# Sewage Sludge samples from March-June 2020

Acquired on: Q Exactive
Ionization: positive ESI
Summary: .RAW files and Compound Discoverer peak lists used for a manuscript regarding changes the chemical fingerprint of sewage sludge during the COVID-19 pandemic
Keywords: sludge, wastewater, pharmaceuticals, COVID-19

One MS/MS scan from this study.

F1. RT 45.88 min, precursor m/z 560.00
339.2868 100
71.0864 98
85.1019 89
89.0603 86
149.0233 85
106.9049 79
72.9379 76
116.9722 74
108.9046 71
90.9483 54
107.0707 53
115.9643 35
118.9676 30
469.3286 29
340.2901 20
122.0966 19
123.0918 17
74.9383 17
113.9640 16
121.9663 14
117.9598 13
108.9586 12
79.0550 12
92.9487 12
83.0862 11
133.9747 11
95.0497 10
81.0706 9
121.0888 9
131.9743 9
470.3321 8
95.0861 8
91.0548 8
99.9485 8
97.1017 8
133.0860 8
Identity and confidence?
By mass alone: 122.0966 C8H12N+, 107.0707 C4H11O3+, 97.1017 C7H13+, 95.0861 C7H11+, 95.0497 C6H7O+, 91.0548 C7H7+, 89.0603 C4H9O2+, 85.1019 C6H13+, 83.0862 C6H11+, 81.0706 C6H9+, 79.0550 C6H7+, 71.0864 C5H11+. No formula scored well. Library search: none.
